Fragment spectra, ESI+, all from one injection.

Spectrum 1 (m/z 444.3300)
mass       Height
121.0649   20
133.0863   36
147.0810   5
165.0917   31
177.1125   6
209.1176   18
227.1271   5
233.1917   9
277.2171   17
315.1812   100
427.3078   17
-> Fragments with one fitting formula: 165.0917 C10H13O2+, 133.0863 C6H13O3+, 121.0649 C8H9O+. Commonly read as 133.0863 (polyethylene glycol unit), though other structures fit. RT = 4.0 min

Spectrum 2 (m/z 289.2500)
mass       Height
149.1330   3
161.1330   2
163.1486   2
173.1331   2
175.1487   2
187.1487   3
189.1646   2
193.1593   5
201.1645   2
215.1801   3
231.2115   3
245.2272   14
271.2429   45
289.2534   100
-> Tentative composition C20H33O+. Confidence 0.80. RT = 7.2 min.
Annotated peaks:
  289.2534 C20H33O+ (precursor)
  271.2429 C20H31+ (H2O lost)
  245.2272 C18H29+ (C2H4O lost)
  231.2115 C17H27+ (C3H6O lost)
  215.1801 C16H23+ (C4H10O lost)
  201.1645 C15H21+ (C5H12O lost)
  193.1593 C13H21O+ (C7H12 lost)
  189.1646 C14H21+
  187.1487 C14H19+
  175.1487 C13H19+
  173.1331 C13H17+
  163.1486 C12H19+
  161.1330 C12H17+
  149.1330 C11H17+

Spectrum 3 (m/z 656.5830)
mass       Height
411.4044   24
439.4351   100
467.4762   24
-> Composition C39H78NO6+; not identified further. A better scan would help confirm this. RT = 24.2 min

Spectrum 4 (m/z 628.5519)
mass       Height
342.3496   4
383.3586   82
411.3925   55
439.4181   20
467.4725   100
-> Tentative composition C37H74NO6+. RT = 23.3 min

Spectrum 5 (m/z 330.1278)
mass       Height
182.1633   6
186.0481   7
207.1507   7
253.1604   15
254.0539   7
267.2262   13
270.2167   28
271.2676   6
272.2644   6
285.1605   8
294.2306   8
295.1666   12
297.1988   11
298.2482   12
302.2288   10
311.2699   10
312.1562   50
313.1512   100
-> Composition C17H20N3O2S+; not identified further. A better scan would help confirm this. RT = 3.4 min

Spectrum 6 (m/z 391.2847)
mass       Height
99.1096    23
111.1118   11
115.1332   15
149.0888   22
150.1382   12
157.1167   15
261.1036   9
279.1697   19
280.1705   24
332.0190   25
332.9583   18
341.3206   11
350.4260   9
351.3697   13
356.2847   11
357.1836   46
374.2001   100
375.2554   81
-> Tentative composition C24H39O4+. Much of the strong signal is not assigned to this ion. RT = 1.8 min

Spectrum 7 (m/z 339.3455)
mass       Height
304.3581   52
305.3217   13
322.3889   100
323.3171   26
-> Composition C22H44NO+; not identified further. The selected precursor is its M+1 isotope peak. RT = 13.6 min

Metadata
Acquired on: LTQ Velos ETD
This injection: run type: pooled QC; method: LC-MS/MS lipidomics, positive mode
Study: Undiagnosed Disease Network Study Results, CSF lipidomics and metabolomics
